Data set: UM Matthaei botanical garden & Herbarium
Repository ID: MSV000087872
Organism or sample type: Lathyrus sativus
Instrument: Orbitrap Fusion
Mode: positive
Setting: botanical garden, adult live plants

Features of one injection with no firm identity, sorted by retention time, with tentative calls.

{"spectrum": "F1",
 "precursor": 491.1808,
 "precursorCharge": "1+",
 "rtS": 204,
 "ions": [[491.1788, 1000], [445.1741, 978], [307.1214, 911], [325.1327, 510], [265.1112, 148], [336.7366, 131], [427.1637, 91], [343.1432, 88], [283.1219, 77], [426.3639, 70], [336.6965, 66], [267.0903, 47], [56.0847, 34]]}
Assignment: Ranked ion formulas (unconfirmed): C19H31N4O9S+, score 0.11. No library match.

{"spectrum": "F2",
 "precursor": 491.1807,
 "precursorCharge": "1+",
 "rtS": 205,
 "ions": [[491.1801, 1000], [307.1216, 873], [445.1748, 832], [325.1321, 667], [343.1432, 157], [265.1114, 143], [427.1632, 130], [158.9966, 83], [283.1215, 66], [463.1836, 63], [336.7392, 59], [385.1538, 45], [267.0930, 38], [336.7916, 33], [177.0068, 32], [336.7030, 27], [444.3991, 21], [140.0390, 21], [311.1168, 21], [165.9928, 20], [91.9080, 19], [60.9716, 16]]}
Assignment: Neutral losses: CH2O2 to 445.1748. Ranked ion formulas (unconfirmed): C19H31N4O9S+, score 0.10. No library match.

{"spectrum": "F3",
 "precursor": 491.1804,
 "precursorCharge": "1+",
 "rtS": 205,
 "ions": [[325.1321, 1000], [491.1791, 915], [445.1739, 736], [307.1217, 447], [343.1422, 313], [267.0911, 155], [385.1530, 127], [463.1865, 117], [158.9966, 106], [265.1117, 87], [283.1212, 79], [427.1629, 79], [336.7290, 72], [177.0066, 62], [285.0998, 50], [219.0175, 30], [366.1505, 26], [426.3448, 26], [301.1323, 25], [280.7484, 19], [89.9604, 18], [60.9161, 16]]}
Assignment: Neutral losses: CO to 463.1865. Ranked ion formulas (unconfirmed): C19H31N4O9S+, score 0.08. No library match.

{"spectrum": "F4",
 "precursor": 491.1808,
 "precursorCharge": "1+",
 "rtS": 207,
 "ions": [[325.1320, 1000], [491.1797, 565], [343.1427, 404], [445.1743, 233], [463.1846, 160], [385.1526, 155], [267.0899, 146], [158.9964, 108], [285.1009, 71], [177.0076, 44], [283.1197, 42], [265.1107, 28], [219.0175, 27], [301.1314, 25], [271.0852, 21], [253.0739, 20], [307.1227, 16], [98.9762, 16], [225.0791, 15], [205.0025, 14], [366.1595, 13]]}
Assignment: Ranked ion formulas (unconfirmed): C19H31N4O9S+, score 0.11. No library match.

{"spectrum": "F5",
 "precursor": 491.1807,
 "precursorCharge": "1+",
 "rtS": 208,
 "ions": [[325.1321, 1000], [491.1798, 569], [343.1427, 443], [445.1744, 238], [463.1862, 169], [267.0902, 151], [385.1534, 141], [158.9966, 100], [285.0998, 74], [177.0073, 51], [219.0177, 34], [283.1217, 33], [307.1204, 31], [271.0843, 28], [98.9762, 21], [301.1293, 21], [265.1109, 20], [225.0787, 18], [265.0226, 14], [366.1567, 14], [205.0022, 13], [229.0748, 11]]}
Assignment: Neutral losses: CO to 463.1862. Ranked ion formulas (unconfirmed): C27H27N2O7+, score 0.39; C19H31N4O9S+, score 0.11. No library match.

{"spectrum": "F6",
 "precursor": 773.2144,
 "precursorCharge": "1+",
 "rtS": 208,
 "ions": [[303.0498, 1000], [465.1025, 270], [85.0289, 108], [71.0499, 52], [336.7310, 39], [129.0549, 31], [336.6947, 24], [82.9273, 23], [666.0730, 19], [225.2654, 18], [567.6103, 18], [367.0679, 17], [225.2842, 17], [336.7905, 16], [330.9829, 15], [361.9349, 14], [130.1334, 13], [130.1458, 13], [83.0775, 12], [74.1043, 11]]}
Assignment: Ion C33H41O21+, likely [M+H]+ of C33H40O21; structure open.
Peak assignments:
  71.0499 C4H7O+
  85.0289 C4H5O2+
  303.0498 C15H11O7+
  465.1025 C21H21O12+
Ranked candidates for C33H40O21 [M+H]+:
  CC1OC(OC2C(Oc3c(-c4ccc(O)c(O)c4)oc4cc(OC5OC(CO)C(O)C(O)C5O)cc(O)c4c3=O)OC(CO)C(O)C2O)C(O)C(O)C1O 0.08
  CC1OC(OCC2OC(Oc3c(-c4ccc(O)cc4)oc4cc(O)c(OC5OC(CO)C(O)C(O)C5O)c(O)c4c3=O)C(O)C(O)C2O)C(O)C(O)C1O 0.04
  CC1OC(OCC2OC(Oc3cc(O)c4c(=O)c(OC5OC(CO)C(O)C(O)C5O)c(-c5ccc(O)c(O)c5)oc4c3)C(O)C(O)C2O)C(O)C(O)C1O 0.03
  other 0.85

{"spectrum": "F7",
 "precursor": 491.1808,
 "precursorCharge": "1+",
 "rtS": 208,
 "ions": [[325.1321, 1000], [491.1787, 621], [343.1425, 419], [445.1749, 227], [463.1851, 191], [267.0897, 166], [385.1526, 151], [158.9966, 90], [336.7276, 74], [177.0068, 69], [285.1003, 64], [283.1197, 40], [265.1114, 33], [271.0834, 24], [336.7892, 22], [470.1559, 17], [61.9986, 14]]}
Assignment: Neutral losses: CH2O2 to 445.1749. Ranked ion formulas (unconfirmed): C27H27N2O7+, score 0.48. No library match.

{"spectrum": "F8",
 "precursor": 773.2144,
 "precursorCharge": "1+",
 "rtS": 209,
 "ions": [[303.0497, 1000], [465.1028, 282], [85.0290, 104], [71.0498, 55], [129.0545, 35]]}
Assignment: Ion C33H41O21+, likely [M+H]+ of C33H40O21; structure open. Class: Flavonoids.
Peak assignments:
  71.0498 C4H7O+
  85.0290 C4H5O2+
  303.0497 C15H11O7+
  465.1028 C21H21O12+
Ranked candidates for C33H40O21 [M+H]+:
  CC1OC(OC2C(Oc3c(-c4ccc(O)c(O)c4)oc4cc(OC5OC(CO)C(O)C(O)C5O)cc(O)c4c3=O)OC(CO)C(O)C2O)C(O)C(O)C1O 0.08
  CC1OC(OCC2OC(Oc3c(-c4ccc(O)cc4)oc4cc(O)c(OC5OC(CO)C(O)C(O)C5O)c(O)c4c3=O)C(O)C(O)C2O)C(O)C(O)C1O 0.04
  CC1OC(OCC2OC(Oc3cc(O)c4c(=O)c(OC5OC(CO)C(O)C(O)C5O)c(-c5ccc(O)c(O)c5)oc4c3)C(O)C(O)C2O)C(O)C(O)C1O 0.03
  other 0.85

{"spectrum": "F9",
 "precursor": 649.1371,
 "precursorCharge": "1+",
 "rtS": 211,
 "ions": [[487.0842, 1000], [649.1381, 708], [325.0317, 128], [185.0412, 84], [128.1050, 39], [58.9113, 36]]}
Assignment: Tentatively q-Gal-glu, O=c1c(OC2OC(CO)C(O)C(O)C2O)c(-c2ccc(O)c(O)c2)oc2cc(OC3OC(CO)C(O)C(O)C3O)cc(O)c12 or a related isomer (C27H30O17, [M+Na]+). Class: Flavonoids.
Peak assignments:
  325.0317 C15H10NaO7+
  487.0842 C21H20NaO12+
  649.1381 precursor

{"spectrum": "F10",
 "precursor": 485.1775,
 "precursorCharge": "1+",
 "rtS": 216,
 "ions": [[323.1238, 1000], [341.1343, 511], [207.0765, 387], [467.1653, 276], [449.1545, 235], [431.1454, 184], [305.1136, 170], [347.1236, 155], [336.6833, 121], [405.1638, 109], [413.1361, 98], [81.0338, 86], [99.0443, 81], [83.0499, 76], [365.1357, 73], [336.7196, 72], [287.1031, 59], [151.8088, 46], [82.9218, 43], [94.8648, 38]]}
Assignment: Ion C21H29N2O11+, likely [M+H]+ of C21H28N2O11; structure open.
Peak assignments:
  81.0338 C5H5O+
  83.0499 C5H7O+
  99.0443 C5H7O2+
  207.0765 C10H11N2O3+
  287.1031 C15H15N2O4+
  305.1136 C15H17N2O5+
  323.1238 C15H19N2O6+
  341.1343 C15H21N2O7+
  347.1236 C17H19N2O6+
  365.1357 C17H21N2O7+
  405.1638 C17H27NO10+•
  413.1361 C21H21N2O7+ (loss of H8O4)
  431.1454 C21H23N2O8+ (loss of 3 H2O)
  449.1545 C21H25N2O9+ (loss of 2 H2O)
  467.1653 C21H27N2O10+ (loss of H2O)

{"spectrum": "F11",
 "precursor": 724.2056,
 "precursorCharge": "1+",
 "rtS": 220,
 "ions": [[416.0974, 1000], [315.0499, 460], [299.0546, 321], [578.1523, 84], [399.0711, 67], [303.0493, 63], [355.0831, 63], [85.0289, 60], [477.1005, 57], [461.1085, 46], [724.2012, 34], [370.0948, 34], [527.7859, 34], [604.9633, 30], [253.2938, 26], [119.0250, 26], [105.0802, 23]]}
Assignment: Ion C32H38NO18+, likely [M+H]+ of C32H37NO18; structure open. Class: Flavonoids.
Peak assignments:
  85.0289 C4H5O2+
  299.0546 C16H11O6+
  303.0493 C15H11O7+
  315.0499 C16H11O7+
  355.0831 C19H15O7+
  399.0711 C20H15O9+
  416.0974 C20H18NO9+
  461.1085 C22H21O11+
  578.1523 C26H28NO14+

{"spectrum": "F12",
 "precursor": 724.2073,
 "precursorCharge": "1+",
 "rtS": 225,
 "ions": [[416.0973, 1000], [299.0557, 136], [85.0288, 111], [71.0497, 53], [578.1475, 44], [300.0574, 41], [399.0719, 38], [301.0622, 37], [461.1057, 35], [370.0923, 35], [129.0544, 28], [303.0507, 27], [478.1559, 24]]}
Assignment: Ion C32H38NO18+, likely [M+H]+ of C32H37NO18; structure open. Class: Flavonoids.
Peak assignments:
  71.0497 C4H7O+
  85.0288 C4H5O2+
  299.0557 C16H11O6+
  416.0973 C20H18NO9+

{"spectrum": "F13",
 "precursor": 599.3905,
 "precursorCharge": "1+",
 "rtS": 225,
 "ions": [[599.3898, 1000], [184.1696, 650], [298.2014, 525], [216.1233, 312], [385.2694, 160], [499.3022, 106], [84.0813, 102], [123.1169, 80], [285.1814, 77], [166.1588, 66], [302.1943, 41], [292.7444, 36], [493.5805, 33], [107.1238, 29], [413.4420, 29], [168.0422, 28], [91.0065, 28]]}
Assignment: Small ions: 166.1588 C11H20N+, 123.1169 C9H15+, 84.0813 C5H10N+. Often a marker: 84.0813 (lysine or pipecolate immonium); isomers are possible. Ranked ion formulas (unconfirmed): C31H55N2O9+, score 0.31. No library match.

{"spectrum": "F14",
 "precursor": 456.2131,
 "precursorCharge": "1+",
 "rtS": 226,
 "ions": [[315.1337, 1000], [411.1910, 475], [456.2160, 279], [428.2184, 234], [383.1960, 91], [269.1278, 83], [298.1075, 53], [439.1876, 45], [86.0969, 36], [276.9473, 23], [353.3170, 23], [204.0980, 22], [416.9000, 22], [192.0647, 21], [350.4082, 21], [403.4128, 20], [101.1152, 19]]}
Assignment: Tentatively Renieramide, CC(C)CC1NC(=O)C(N)Cc2ccc(O)c(c2)Oc2ccc(cc2)CC(C(=O)O)NC1=O or a related isomer (C24H29N3O6, [M+H]+). Class: Carboxylic acids and derivatives.
Peak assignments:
  269.1278 C16H17N2O2+
  298.1075 C17H16NO4+
  315.1337 C17H19N2O4+
  383.1960 C22H27N2O4+ (loss of C2H3NO2)
  411.1910 C23H27N2O5+ (loss of CH3NO)
  428.2184 C23H30N3O5+ (loss of CO)
  439.1876 C24H27N2O6+ (loss of NH3)
  456.2160 precursor
Ranked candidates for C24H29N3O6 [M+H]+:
  Renieramide, CC(C)CC1NC(=O)C(N)Cc2ccc(O)c(c2)Oc2ccc(cc2)CC(C(=O)O)NC1=O 0.52
  other 0.48

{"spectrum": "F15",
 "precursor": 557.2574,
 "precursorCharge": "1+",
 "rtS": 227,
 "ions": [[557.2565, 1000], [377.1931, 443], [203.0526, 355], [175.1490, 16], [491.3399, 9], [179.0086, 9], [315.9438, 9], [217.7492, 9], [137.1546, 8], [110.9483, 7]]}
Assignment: Tentatively CC1=C(C=CC(C)OC2OC(CO)C(O)C(O)C2O)C(C)(C)CC(OC2OC(CO)C(O)C(O)C2O)C1 or a related isomer (C25H42O12, [M+Na]+). Class: Prenol lipids.
Peak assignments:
  203.0526 C6H12NaO6+
  377.1931 C19H30NaO6+
  557.2565 precursor
Ranked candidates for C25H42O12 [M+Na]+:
  CC1=C(C=CC(C)OC2OC(CO)C(O)C(O)C2O)C(C)(C)CC(OC2OC(CO)C(O)C(O)C2O)C1 0.60
  other 0.40

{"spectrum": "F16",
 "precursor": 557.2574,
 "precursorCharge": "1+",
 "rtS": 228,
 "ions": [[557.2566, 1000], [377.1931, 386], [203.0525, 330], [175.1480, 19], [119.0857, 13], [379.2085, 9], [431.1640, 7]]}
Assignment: Tentatively CC1=C(C=CC(C)OC2OC(CO)C(O)C(O)C2O)C(C)(C)CC(OC2OC(CO)C(O)C(O)C2O)C1 or a related isomer (C25H42O12, [M+Na]+). Class: Prenol lipids.
Peak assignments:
  175.1480 C13H19+
  203.0525 C6H12NaO6+
  377.1931 C19H30NaO6+
  557.2566 precursor
Ranked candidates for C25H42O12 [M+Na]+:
  CC1=C(C=CC(C)OC2OC(CO)C(O)C(O)C2O)C(C)(C)CC(OC2OC(CO)C(O)C(O)C2O)C1 0.61
  other 0.39

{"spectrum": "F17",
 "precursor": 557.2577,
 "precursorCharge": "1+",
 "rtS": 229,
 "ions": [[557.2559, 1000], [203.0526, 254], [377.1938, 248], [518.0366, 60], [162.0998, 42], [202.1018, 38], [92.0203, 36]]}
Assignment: Ion formula probably C25H42NaO12+.
Peak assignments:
  203.0526 C6H12NaO6+
  377.1938 C19H30NaO6+
  557.2559 precursor
Ranked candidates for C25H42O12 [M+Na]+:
  CC1=C(C=CC(C)OC2OC(CO)C(O)C(O)C2O)C(C)(C)CC(OC2OC(CO)C(O)C(O)C2O)C1 0.12
  other 0.88

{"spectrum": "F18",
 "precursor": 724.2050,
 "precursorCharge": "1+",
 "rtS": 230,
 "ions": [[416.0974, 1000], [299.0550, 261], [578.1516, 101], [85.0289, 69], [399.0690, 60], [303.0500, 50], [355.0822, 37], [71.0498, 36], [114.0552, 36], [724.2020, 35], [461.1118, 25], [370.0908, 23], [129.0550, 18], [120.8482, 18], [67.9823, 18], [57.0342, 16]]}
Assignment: Ion C32H38NO18+, likely [M+H]+ of C32H37NO18; structure open. Class: Flavonoids.
Peak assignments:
  85.0289 C4H5O2+
  299.0550 C16H11O6+
  303.0500 C15H11O7+
  416.0974 C20H18NO9+
  578.1516 C26H28NO14+
  724.2020 precursor

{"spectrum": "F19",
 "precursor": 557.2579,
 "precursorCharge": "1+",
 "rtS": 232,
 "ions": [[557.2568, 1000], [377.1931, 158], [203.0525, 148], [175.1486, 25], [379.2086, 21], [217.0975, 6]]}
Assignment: Tentatively CC1=C(C=CC(C)OC2OC(CO)C(O)C(O)C2O)C(C)(C)CC(OC2OC(CO)C(O)C(O)C2O)C1 or a related isomer (C25H42O12, [M+Na]+). Class: Prenol lipids.
Peak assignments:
  175.1486 C13H19+
  203.0525 C6H12NaO6+
  377.1931 C19H30NaO6+
  379.2086 C19H32NaO6+
  557.2568 precursor
Ranked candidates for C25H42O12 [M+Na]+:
  CC1=C(C=CC(C)OC2OC(CO)C(O)C(O)C2O)C(C)(C)CC(OC2OC(CO)C(O)C(O)C2O)C1 0.61
  other 0.39

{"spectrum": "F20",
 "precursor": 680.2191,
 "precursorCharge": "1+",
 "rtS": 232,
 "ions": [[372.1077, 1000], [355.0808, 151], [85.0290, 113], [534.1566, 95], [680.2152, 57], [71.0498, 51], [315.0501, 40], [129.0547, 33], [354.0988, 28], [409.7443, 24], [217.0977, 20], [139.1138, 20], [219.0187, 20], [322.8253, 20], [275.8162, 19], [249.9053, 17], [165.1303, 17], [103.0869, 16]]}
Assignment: Ion C31H38NO16+, likely [M+H]+ of C31H37NO16; structure open. Class: Flavonoids.
Peak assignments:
  71.0498 C4H7O+
  85.0290 C4H5O2+
  315.0501 C16H11O7+
  355.0808 C19H15O7+
  372.1077 C19H18NO7+
  680.2152 precursor
Ranked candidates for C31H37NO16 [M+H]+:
  CC1OC(OC2C(Oc3c(-c4ccc(O)c(O)c4)oc4c(C5CCCN5)c(O)cc(O)c4c3=O)OC(CO)C(O)C2O)C(O)C(O)C1O (in silico) 0.15
  CC1OC(OCC2OC(Oc3c(-c4ccc(O)c(O)c4)oc4c(C5CCCN5)c(O)cc(O)c4c3=O)C(O)C(O)C2O)C(O)C(O)C1O (in silico) 0.07
  other 0.78

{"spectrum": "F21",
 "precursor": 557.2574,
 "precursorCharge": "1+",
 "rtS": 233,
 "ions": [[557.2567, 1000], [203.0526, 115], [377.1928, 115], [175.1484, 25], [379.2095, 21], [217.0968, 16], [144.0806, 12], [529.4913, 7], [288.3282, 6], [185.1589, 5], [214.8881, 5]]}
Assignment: Tentatively CC1=C(C=CC(C)OC2OC(CO)C(O)C(O)C2O)C(C)(C)CC(OC2OC(CO)C(O)C(O)C2O)C1 or a related isomer (C25H42O12, [M+Na]+). Class: Prenol lipids.
Peak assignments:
  175.1484 C13H19+
  203.0526 C6H12NaO6+
  377.1928 C19H30NaO6+
  379.2095 C19H32NaO6+
  557.2567 precursor
Ranked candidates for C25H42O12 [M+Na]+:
  CC1=C(C=CC(C)OC2OC(CO)C(O)C(O)C2O)C(C)(C)CC(OC2OC(CO)C(O)C(O)C2O)C1 0.60
  other 0.40

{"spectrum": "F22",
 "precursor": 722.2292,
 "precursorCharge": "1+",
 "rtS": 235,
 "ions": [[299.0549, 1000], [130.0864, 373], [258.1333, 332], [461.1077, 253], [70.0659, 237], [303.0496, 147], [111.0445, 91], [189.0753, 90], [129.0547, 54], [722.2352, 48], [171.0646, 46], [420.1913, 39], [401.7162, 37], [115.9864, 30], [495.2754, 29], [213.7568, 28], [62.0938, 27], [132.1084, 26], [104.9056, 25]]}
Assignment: Tentatively CC1OC(OCC2OC(Oc3c(-c4ccccc4O)oc4c(CN5CCCC5C(=O)O)c(O)cc(O)c4c3=O)C(O)C(O)C2O)C(O)C(O)C1O or a related isomer (C33H39NO17, [M+H]+). Class: Flavonoids.
Peak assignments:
  70.0659 C4H8N+
  111.0445 C6H7O2+
  129.0547 C6H9O3+
  130.0864 C6H12NO2+
  189.0753 C8H13O5+
  258.1333 C12H20NO5+
  299.0549 C16H11O6+
  303.0496 C15H11O7+
  461.1077 C22H21O11+
  722.2352 precursor
Ranked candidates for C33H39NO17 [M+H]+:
  CC1OC(OCC2OC(Oc3c(-c4ccccc4O)oc4c(CN5CCCC5C(=O)O)c(O)cc(O)c4c3=O)C(O)C(O)C2O)C(O)C(O)C1O 0.66
  other 0.34
